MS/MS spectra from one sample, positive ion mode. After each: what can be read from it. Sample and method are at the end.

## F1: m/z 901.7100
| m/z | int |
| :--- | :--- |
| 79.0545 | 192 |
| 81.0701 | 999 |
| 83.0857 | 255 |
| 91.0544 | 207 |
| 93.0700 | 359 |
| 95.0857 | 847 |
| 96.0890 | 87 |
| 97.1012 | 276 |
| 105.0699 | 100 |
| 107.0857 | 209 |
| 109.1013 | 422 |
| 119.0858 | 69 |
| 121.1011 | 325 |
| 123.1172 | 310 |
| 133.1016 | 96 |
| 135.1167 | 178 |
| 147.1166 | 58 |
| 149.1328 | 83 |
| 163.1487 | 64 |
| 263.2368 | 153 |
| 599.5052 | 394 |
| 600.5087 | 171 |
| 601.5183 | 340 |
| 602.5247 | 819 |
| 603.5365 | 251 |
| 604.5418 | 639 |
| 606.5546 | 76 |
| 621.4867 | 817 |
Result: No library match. No formula scored well. Small ions: 163.1487 C12H19+, 149.1328 C11H17+, 147.1166 C11H15+, 135.1167 C10H15+, 133.1016 C10H13+, 123.1172 C9H15+, 121.1011 C9H13+, 119.0858 C9H11+, 109.1013 C8H13+, 107.0857 C8H11+, 105.0699 C8H9+, 97.1012 C7H13+, 95.0857 C7H11+, 93.0700 C7H9+, 91.0544 C7H7+, 83.0857 C6H11+, 81.0701 C6H9+, 79.0545 C6H7+. Commonly read as 91.0544 (benzyl or tropylium), though other structures fit. It comes off at 21.0 min.

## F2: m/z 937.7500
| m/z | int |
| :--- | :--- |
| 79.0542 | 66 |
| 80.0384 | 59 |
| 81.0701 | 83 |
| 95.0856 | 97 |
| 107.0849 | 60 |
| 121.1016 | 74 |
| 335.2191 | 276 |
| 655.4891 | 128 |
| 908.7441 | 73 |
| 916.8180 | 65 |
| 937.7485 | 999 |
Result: Best ion formula, uncertain: C57H102NaO8+. It comes off at 21.0 min.
Fragment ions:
  937.7485 precursor
  908.7441 C56H101NaO7+•
  335.2191 C18H32NaO4+
  121.1016 C9H13+
  107.0849 C8H11+
  95.0856 C7H11+
  81.0701 C6H9+
  79.0542 C6H7+

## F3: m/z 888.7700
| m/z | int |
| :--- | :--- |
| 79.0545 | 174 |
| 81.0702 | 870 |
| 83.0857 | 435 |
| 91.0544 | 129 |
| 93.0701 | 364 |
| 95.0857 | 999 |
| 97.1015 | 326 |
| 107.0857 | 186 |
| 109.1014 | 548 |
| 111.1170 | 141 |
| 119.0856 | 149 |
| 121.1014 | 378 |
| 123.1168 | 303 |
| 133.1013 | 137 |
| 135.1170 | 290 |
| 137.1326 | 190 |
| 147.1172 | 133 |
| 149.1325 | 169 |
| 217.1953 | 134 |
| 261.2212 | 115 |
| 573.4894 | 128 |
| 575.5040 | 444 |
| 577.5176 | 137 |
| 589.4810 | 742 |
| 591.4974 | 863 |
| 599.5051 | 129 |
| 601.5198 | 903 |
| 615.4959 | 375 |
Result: Best ion formula, uncertain: C55H102NO7+. It comes off at 21.0 min.
Fragment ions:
  615.4959 C39H67O5+
  601.5198 C39H69O4+
  599.5051 C39H67O4+
  591.4974 C37H67O5+
  589.4810 C37H65O5+
  577.5176 C37H69O4+
  575.5040 C37H67O4+
  573.4894 C37H65O4+
  261.2212 C18H29O+
  217.1953 C16H25+
  149.1325 C11H17+
  147.1172 C11H15+
  137.1326 C10H17+
  135.1170 C10H15+
  133.1013 C10H13+
  123.1168 C9H15+
  121.1014 C9H13+
  119.0856 C9H11+
  111.1170 C8H15+
  109.1014 C8H13+
  107.0857 C8H11+
  97.1015 C7H13+
  95.0857 C7H11+
  93.0701 C7H9+
  91.0544 C7H7+
  83.0857 C6H11+
  81.0702 C6H9+
  79.0545 C6H7+

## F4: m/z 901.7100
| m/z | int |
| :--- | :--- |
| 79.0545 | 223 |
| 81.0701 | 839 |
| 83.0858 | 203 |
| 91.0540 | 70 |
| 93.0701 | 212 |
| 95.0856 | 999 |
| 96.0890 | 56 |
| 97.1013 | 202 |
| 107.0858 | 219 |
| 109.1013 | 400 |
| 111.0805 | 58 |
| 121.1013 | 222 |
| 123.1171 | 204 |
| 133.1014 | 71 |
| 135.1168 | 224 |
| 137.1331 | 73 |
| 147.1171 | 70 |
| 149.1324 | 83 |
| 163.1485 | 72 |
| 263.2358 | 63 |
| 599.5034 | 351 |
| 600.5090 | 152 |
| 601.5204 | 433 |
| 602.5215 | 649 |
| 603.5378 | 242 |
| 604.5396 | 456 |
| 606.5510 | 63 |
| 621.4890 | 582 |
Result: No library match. No formula scored well. Small ions: 163.1485 C12H19+, 149.1324 C11H17+, 147.1171 C11H15+, 137.1331 C10H17+, 135.1168 C10H15+, 133.1014 C10H13+, 123.1171 C9H15+, 121.1013 C9H13+, 109.1013 C8H13+, 107.0858 C8H11+, 97.1013 C7H13+, 95.0856 C7H11+, 93.0701 C7H9+, 91.0540 C7H7+, 83.0858 C6H11+, 81.0701 C6H9+, 79.0545 C6H7+. It comes off at 21.0 min.

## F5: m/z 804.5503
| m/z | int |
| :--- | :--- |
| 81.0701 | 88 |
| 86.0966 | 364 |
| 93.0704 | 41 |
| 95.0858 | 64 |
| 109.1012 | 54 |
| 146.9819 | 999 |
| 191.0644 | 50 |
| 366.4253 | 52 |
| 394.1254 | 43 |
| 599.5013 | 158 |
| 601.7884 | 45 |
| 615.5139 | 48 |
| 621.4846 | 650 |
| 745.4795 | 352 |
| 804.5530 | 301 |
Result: Tentatively the lipid PC 36:4 (C44H80NO8P, [M+Na]+). It comes off at 21.0 min.
Fragment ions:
  804.5530 precursor
  745.4795 C41H71NaO8P+
  146.9819 C2H5NaO4P+
  109.1012 C8H13+
  95.0858 C7H11+
  93.0704 C7H9+
  86.0966 C5H12N+
  81.0701 C6H9+

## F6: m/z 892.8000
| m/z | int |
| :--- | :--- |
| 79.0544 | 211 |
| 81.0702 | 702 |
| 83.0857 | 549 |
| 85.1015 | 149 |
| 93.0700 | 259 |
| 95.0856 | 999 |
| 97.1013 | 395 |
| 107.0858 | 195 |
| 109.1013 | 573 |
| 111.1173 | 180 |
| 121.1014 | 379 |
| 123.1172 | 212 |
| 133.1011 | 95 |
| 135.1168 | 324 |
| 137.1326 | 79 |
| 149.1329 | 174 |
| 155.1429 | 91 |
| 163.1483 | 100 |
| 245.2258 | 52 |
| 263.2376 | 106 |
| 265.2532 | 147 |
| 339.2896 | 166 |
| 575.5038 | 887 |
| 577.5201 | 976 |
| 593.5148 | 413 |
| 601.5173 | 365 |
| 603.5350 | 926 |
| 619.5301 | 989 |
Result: Best ion formula, uncertain: C55H106NO7+. It comes off at 21.0 min.
Fragment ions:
  619.5301 C39H71O5+
  603.5350 C39H71O4+
  593.5148 C37H69O5+
  577.5201 C37H69O4+
  575.5038 C37H67O4+
  339.2896 C21H39O3+
  265.2532 C18H33O+
  263.2376 C18H31O+
  245.2258 C18H29+
  163.1483 C12H19+
  155.1429 C10H19O+
  149.1329 C11H17+
  137.1326 C10H17+
  135.1168 C10H15+
  133.1011 C10H13+
  123.1172 C9H15+
  121.1014 C9H13+
  111.1173 C8H15+
  109.1013 C8H13+
  107.0858 C8H11+
  97.1013 C7H13+
  95.0856 C7H11+
  93.0700 C7H9+
  85.1015 C6H13+
  83.0857 C6H11+
  81.0702 C6H9+
  79.0544 C6H7+

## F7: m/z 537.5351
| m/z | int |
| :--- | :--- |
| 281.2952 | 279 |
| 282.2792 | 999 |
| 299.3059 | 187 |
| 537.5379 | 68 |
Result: [M+H]+ of C34H68N2O2; a weak lead is N-[2-(hexadecanoylamino)ethyl]hexadecanamide, CCCCCCCCCCCCCCCC(=O)NCCNC(=O)CCCCCCCCCCCCCCC or something close to it. Class: Fatty Acyls. It comes off at 21.0 min.
Fragment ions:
  537.5379 precursor
  299.3059 C18H39N2O+
  282.2792 C18H36NO+
  281.2952 C18H37N2+
Candidates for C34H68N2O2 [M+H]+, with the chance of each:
  N-[2-(hexadecanoylamino)ethyl]hexadecanamide, CCCCCCCCCCCCCCCC(=O)NCCNC(=O)CCCCCCCCCCCCCCC (0.58)
  2-hexyl-N-[2-(2-hexyldecanoylamino)ethyl]decanamide, CCCCCCCCC(CCCCCC)C(=O)NCCNC(=O)C(CCCCCC)CCCCCCCC (0.04)
  other (0.38)

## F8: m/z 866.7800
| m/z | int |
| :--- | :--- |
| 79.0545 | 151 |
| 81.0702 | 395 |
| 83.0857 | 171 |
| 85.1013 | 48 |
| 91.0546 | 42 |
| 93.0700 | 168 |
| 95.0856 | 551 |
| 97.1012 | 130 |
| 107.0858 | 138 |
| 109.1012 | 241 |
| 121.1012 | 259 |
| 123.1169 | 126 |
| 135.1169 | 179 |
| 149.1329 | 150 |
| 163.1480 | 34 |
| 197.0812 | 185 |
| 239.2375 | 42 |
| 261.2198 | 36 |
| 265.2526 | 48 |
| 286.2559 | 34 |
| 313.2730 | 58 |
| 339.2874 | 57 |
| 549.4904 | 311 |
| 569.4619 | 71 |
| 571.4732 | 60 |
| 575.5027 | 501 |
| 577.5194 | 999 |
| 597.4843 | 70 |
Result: Best ion formula, uncertain: C53H104NO7+. It comes off at 21.1 min.
Fragment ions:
  577.5194 C37H69O4+
  549.4904 C35H65O4+
  339.2874 C21H39O3+
  313.2730 C19H37O3+
  265.2526 C18H33O+
  239.2375 C16H31O+
  197.0812 C10H13O4+
  149.1329 C11H17+
  135.1169 C10H15+
  123.1169 C9H15+
  121.1012 C9H13+
  109.1012 C8H13+
  107.0858 C8H11+
  97.1012 C7H13+
  95.0856 C7H11+
  93.0700 C7H9+
  91.0546 C7H7+
  85.1013 C6H13+
  83.0857 C6H11+
  81.0702 C6H9+
  79.0545 C6H7+

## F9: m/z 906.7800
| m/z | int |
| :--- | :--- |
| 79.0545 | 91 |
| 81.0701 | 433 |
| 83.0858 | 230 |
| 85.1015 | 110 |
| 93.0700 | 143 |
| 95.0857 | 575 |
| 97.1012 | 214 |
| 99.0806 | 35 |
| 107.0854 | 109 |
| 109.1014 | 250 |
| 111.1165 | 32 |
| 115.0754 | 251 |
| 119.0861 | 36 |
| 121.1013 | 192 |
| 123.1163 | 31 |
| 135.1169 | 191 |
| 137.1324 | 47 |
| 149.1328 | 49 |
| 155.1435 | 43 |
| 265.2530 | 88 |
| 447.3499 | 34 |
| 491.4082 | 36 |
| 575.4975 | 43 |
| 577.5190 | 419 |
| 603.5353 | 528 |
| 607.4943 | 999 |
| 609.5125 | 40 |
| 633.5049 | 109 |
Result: Best ion formula, uncertain: C55H104NO8+. It comes off at 21.1 min.
Fragment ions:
  633.5049 C39H69O6+
  607.4943 C37H67O6+
  603.5353 C39H71O4+
  577.5190 C37H69O4+
  265.2530 C18H33O+
  155.1435 C10H19O+
  149.1328 C11H17+
  137.1324 C10H17+
  135.1169 C10H15+
  121.1013 C9H13+
  115.0754 C6H11O2+
  109.1014 C8H13+
  107.0854 C8H11+
  97.1012 C7H13+
  95.0857 C7H11+
  93.0700 C7H9+
  85.1015 C6H13+
  83.0858 C6H11+
  81.0701 C6H9+
  79.0545 C6H7+

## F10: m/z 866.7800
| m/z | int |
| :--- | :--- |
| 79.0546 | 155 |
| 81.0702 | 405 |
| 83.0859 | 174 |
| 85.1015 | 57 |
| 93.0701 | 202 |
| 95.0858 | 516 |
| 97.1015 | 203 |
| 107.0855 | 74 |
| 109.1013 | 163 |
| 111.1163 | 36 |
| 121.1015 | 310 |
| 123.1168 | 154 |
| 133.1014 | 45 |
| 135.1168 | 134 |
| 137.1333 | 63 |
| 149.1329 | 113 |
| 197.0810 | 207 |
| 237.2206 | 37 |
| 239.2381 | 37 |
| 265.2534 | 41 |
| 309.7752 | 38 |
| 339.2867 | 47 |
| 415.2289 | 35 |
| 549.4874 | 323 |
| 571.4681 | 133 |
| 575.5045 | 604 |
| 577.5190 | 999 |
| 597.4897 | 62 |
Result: Best ion formula, uncertain: C53H104NO7+. It comes off at 21.1 min.
Fragment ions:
  577.5190 C37H69O4+
  549.4874 C35H65O4+
  265.2534 C18H33O+
  197.0810 C10H13O4+
  149.1329 C11H17+
  137.1333 C10H17+
  135.1168 C10H15+
  133.1014 C10H13+
  123.1168 C9H15+
  121.1015 C9H13+
  109.1013 C8H13+
  107.0855 C8H11+
  97.1015 C7H13+
  95.0858 C7H11+
  93.0701 C7H9+
  85.1015 C6H13+
  83.0859 C6H11+
  81.0702 C6H9+
  79.0546 C6H7+

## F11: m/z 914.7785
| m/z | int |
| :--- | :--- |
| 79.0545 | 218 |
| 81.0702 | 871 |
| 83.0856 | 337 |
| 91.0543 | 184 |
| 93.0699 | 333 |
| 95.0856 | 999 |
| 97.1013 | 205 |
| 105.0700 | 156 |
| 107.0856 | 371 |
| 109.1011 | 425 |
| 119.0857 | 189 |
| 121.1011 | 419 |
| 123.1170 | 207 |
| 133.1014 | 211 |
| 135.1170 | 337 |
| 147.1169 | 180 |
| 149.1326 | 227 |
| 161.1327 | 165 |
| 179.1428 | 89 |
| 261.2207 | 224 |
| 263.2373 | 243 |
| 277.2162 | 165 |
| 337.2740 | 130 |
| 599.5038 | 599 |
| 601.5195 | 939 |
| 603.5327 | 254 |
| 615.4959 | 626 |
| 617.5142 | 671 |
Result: Best ion formula, uncertain: C55H105NNaO7+. Another ion of the same compound would help confirm this. It comes off at 21.1 min.
Fragment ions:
  615.4959 C37H68NaO5+
  599.5038 C37H68NaO4+
  263.2373 C18H31O+
  179.1428 C12H19O+
  161.1327 C12H17+
  149.1326 C11H17+
  147.1169 C11H15+
  135.1170 C10H15+
  133.1014 C10H13+
  123.1170 C9H15+
  121.1011 C9H13+
  119.0857 C9H11+
  109.1011 C8H13+
  107.0856 C8H11+
  105.0700 C8H9+
  97.1013 C7H13+
  95.0856 C7H11+
  93.0699 C7H9+
  91.0543 C7H7+
  83.0856 C6H11+
  81.0702 C6H9+
  79.0545 C6H7+

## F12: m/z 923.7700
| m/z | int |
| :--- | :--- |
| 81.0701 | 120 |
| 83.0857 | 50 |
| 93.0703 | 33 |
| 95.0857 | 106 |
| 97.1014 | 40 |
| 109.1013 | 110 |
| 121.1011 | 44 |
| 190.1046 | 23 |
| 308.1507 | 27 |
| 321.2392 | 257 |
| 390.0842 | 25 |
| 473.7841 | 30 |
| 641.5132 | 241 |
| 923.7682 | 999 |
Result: Best ion formula, uncertain: C57H104NaO7+. It comes off at 21.1 min.
Fragment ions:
  923.7682 precursor
  321.2392 C18H34NaO3+
  121.1011 C9H13+
  109.1013 C8H13+
  97.1014 C7H13+
  95.0857 C7H11+
  93.0703 C7H9+
  83.0857 C6H11+
  81.0701 C6H9+

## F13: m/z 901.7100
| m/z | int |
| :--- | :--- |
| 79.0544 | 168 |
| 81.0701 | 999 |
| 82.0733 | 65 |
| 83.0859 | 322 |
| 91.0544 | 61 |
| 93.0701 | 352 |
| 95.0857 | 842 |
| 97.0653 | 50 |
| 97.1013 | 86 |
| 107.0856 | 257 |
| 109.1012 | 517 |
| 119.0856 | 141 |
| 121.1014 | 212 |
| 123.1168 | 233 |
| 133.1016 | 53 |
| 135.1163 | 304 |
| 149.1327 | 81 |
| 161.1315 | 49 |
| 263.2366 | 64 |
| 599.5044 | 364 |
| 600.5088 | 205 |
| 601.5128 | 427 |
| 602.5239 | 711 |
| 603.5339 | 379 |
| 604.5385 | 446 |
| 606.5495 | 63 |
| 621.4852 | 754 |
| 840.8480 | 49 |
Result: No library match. No formula scored well. Small ions: 149.1327 C11H17+, 133.1016 C10H13+, 123.1168 C9H15+, 121.1014 C9H13+, 119.0856 C9H11+, 109.1012 C8H13+, 107.0856 C8H11+, 97.1013 C7H13+, 95.0857 C7H11+, 93.0701 C7H9+, 91.0544 C7H7+, 83.0859 C6H11+, 81.0701 C6H9+, 79.0544 C6H7+. It comes off at 21.1 min.

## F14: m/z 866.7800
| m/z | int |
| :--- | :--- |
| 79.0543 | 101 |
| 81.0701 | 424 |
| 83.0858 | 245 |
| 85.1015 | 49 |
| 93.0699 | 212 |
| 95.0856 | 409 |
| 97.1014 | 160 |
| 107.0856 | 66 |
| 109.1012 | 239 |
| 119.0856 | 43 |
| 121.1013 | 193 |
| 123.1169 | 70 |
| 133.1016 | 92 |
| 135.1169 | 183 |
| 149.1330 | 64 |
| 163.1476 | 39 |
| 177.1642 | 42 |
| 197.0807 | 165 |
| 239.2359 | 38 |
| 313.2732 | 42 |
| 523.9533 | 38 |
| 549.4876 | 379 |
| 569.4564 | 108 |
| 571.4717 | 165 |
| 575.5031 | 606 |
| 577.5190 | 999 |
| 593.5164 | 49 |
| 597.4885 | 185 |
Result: Best ion formula, uncertain: C53H104NO7+. It comes off at 21.1 min.
Fragment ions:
  593.5164 C37H69O5+
  577.5190 C37H69O4+
  549.4876 C35H65O4+
  313.2732 C19H37O3+
  197.0807 C10H13O4+
  177.1642 C13H21+
  149.1330 C11H17+
  135.1169 C10H15+
  133.1016 C10H13+
  123.1169 C9H15+
  121.1013 C9H13+
  119.0856 C9H11+
  109.1012 C8H13+
  107.0856 C8H11+
  97.1014 C7H13+
  95.0856 C7H11+
  93.0699 C7H9+
  85.1015 C6H13+
  83.0858 C6H11+
  81.0701 C6H9+
  79.0543 C6H7+

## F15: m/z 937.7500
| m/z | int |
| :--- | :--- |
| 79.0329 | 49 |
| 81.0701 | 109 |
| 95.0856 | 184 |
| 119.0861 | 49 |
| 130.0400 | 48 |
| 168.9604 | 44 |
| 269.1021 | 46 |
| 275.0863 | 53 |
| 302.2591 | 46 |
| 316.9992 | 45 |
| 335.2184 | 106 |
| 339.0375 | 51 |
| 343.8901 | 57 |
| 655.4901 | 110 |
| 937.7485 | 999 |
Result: Best ion formula, uncertain: C57H102NaO8+. It comes off at 21.1 min.
Fragment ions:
  937.7485 precursor
  335.2184 C18H32NaO4+
  269.1021 C13H17O6+
  130.0400 C7H7NaO+•
  119.0861 C9H11+
  95.0856 C7H11+
  81.0701 C6H9+

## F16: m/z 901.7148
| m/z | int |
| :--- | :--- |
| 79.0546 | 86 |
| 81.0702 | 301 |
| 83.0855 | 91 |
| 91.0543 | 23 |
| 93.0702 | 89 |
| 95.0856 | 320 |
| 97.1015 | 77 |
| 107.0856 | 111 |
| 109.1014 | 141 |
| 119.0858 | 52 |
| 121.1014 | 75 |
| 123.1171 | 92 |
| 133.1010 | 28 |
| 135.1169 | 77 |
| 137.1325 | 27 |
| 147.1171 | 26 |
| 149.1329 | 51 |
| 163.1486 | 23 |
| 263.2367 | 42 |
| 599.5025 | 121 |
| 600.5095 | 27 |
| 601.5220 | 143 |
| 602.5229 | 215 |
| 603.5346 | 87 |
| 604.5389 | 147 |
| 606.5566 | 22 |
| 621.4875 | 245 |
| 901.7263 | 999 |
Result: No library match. No formula scored well. Small ions: 163.1486 C12H19+, 149.1329 C11H17+, 147.1171 C11H15+, 137.1325 C10H17+, 135.1169 C10H15+, 133.1010 C10H13+, 123.1171 C9H15+, 121.1014 C9H13+, 119.0858 C9H11+, 109.1014 C8H13+, 107.0856 C8H11+, 97.1015 C7H13+, 95.0856 C7H11+, 93.0702 C7H9+, 91.0543 C7H7+, 83.0855 C6H11+, 81.0702 C6H9+, 79.0546 C6H7+. It comes off at 21.1 min.

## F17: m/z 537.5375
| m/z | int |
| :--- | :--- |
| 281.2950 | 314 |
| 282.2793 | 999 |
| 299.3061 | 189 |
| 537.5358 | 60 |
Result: [M+H]+ of C34H68N2O2; a weak lead is N-[2-(hexadecanoylamino)ethyl]hexadecanamide, CCCCCCCCCCCCCCCC(=O)NCCNC(=O)CCCCCCCCCCCCCCC or something close to it. Class: Fatty Acyls. It comes off at 21.1 min.
Fragment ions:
  537.5358 precursor
  299.3061 C18H39N2O+
  282.2793 C18H36NO+
  281.2950 C18H37N2+
Candidates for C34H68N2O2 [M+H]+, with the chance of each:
  N-[2-(hexadecanoylamino)ethyl]hexadecanamide, CCCCCCCCCCCCCCCC(=O)NCCNC(=O)CCCCCCCCCCCCCCC (0.58)
  2-hexyl-N-[2-(2-hexyldecanoylamino)ethyl]decanamide, CCCCCCCCC(CCCCCC)C(=O)NCCNC(=O)C(CCCCCC)CCCCCCCC (0.04)
  other (0.38)

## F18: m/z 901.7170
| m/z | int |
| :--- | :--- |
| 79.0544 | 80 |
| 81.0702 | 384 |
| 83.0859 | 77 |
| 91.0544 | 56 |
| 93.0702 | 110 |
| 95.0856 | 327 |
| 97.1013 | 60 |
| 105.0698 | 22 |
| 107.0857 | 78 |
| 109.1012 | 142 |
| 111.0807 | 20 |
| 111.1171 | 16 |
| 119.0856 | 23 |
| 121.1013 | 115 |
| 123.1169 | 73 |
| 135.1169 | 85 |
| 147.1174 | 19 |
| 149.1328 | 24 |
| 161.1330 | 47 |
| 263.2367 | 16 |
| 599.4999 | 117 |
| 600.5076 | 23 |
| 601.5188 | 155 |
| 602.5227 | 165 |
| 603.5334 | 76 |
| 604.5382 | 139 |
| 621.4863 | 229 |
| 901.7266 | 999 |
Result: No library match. No formula scored well. Small ions: 161.1330 C12H17+, 149.1328 C11H17+, 135.1169 C10H15+, 123.1169 C9H15+, 121.1013 C9H13+, 119.0856 C9H11+, 109.1012 C8H13+, 107.0857 C8H11+, 105.0698 C8H9+, 97.1013 C7H13+, 95.0856 C7H11+, 93.0702 C7H9+, 91.0544 C7H7+, 83.0859 C6H11+, 81.0702 C6H9+, 79.0544 C6H7+. It comes off at 21.1 min.

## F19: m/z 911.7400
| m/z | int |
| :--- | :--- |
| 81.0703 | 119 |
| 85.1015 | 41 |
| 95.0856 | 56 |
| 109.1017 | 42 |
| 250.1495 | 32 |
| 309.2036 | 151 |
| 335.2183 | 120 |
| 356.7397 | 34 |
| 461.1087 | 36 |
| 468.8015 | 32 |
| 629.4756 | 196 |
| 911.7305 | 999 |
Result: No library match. No formula scored well. Small ions: 109.1017 C8H13+, 95.0856 C7H11+, 85.1015 C6H13+, 81.0703 C6H9+. It comes off at 21.1 min.

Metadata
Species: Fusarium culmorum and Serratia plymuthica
Mass spectrometer: Q-Exactive
Preparation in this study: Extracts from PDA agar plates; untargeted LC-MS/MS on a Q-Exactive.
Treatment: co-culture interaction zone
Medium: PDA agar
Dataset: Fusarium - Serratia Interaction
Keywords: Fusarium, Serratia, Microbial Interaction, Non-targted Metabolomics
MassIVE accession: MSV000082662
